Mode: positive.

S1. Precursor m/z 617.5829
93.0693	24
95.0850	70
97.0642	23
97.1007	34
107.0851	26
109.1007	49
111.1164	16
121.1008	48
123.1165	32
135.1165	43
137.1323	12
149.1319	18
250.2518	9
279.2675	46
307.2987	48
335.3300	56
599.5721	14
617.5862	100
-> Tentative composition C41H77O3+. This scan alone may not settle the call. RT 3792 s.
Peak formulas, by exact mass: 93.0693 C7H9+ | 95.0850 C7H11+ | 97.0642 C6H9O+ | 97.1007 C7H13+ | 107.0851 C8H11+ | 109.1007 C8H13+ | 111.1164 C8H15+ | 121.1008 C9H13+ | 123.1165 C9H15+ | 135.1165 C10H15+ | 137.1323 C10H17+ | 149.1319 C11H17+ | 279.2675 C19H35O+ | 307.2987 C21H39O+ | 335.3300 C23H43O+ | 617.5862 C41H77O3+ (precursor)

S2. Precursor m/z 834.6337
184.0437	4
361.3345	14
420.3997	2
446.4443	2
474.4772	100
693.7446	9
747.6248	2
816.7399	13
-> Ion C49H89NO7P+, likely [M+H]+ of C49H88NO7P; structure open. This scan alone may not settle the call. RT 3799 s.

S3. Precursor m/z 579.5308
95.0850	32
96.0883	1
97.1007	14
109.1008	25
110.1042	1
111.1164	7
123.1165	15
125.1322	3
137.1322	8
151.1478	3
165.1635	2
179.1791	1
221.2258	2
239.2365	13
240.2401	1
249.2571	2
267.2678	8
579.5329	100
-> Tentative composition C37H71O4+. RT 3806 s.
Peak formulas, by exact mass: 95.0850 C7H11+ | 97.1007 C7H13+ | 109.1008 C8H13+ | 111.1164 C8H15+ | 123.1165 C9H15+ | 125.1322 C9H17+ | 137.1322 C10H17+ | 151.1478 C11H19+ | 165.1635 C12H21+ | 221.2258 C16H29+ | 239.2365 C16H31O+ | 249.2571 C18H33+ | 267.2678 C18H35O+ | 579.5329 C37H71O4+ (precursor)

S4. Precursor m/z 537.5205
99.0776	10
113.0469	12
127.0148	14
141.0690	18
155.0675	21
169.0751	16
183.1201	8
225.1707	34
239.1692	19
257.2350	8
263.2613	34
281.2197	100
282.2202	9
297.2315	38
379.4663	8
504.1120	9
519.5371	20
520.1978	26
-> Tentative composition C35H69O3+. Another ion of the same compound would help confirm this. Much of the strong signal is not assigned to this ion. RT 3807 s.

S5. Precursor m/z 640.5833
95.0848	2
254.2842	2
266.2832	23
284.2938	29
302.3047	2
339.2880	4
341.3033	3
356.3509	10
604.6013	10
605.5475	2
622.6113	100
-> The ion is C39H78NO5+. Much of the strong signal is not assigned to this ion. RT 3814 s.

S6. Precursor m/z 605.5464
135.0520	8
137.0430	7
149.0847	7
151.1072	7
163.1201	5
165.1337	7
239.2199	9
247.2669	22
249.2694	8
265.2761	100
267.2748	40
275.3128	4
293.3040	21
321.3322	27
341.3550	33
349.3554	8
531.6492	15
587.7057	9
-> Tentative composition C39H73O4+. This scan alone may not settle the call. RT 3816 s.

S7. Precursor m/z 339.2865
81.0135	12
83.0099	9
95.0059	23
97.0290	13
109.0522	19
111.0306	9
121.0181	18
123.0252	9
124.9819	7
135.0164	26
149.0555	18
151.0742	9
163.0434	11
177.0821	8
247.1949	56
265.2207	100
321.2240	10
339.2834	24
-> Tentative composition C21H39O3+. This scan alone may not settle the call. Much of the strong signal is not assigned to this ion. RT 3821 s.

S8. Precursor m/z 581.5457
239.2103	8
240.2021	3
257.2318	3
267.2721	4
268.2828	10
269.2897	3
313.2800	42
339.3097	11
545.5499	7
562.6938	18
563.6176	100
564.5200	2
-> Likely inorganic or metal-containing ion. RT 3822 s.

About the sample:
Organism: Homo sapiens
Mass spectrometer: LTQ Orbitrap Velos
Sample: time: 7 hours; treatment: mock infection; method: lipidomics, positive mode; material: Calu-3 2B4 cells
Study: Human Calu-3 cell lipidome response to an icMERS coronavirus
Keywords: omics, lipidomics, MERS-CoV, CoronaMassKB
